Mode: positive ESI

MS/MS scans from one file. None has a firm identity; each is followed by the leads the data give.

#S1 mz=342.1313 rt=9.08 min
strong (>30%): 342.1304 [precursor]
medium (5-30%): 122.0569 [C5H9NNaO+] 123.0409 [C5H8NaO2+] 191.0701 [C11H11O3+ loss of C6H10NNaO2] 221.0804 [C12H13O4+ loss of C5H8NNaO] 327.1088
weak (<5%): 127.0245 281.1040
Best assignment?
[M+Na]+ of C17H21NO5; best candidate, uncertain: Dihydropiplartine, COc1cc(C=CC(=O)N2CCCCC2=O)cc(OC)c1OC. Estimated probability 0.52.
Ranked candidates for C17H21NO5 [M+Na]+: Dihydropiplartine, COc1cc(C=CC(=O)N2CCCCC2=O)cc(OC)c1OC, p=52% | C=C(C)C(=O)N(C)C(=O)C=Cc1cc(OC)c(OC)c(OC)c1, p=5% | something else, p=43%

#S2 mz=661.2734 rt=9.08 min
strong (>30%): 342.1306 [C17H21NNaO5+]
Identity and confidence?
[2M+Na]+ of C17H21NO5; probably Dihydropiplartine, COc1cc(C=CC(=O)N2CCCCC2=O)cc(OC)c1OC or a near isomer. Another ion of the same compound would help confirm this. Estimated probability 0.79.

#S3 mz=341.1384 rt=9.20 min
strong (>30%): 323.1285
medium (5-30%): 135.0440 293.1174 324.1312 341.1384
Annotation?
Likely formula C20H20O5 ([M+H]+, ion C20H21O5+).

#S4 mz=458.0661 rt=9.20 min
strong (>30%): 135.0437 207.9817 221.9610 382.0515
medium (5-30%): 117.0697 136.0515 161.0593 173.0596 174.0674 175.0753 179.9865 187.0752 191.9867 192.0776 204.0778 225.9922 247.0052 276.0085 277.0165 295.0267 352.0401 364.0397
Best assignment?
Low-mass fragments fit 117.0697 C9H9+. No confident formula. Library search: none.

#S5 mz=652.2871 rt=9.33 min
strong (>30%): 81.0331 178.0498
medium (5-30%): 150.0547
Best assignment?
Low-mass fragments fit 81.0331 C5H5O+. Ranked ion formulas (unconfirmed): C34H42N3O10+ (score 0.08, explains 95%). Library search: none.

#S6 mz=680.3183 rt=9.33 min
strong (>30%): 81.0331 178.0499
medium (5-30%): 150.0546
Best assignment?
Low-mass fragments fit 81.0331 C5H5O+. Ranked ion formulas (unconfirmed): C36H46N3O10+ (score 0.18, explains 91%). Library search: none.

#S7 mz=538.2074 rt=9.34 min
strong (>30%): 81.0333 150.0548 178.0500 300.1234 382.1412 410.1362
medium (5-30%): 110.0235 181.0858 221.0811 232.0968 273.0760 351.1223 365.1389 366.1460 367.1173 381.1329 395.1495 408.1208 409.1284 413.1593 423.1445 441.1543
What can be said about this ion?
Low-mass fragments fit 110.0235 C5H4NO2+, 81.0333 C5H5O+. No confident formula. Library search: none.

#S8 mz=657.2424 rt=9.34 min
strong (>30%): 297.0847 [C14H14N2NaO4+] 340.1153 [C17H19NNaO5+]
medium (5-30%): 269.0891 [C13H14N2NaO3+] 284.7486 352.1227 [C13H22NO10+] 363.7389 368.8169 435.1407 [C23H24NaO7+] 486.1538 [C28H24NO7+ loss of C6H14NNaO3] 532.1943 657.2439 [precursor]
Which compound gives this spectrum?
Best ion formula, uncertain: C34H38N2NaO10+. Estimated probability 0.69.
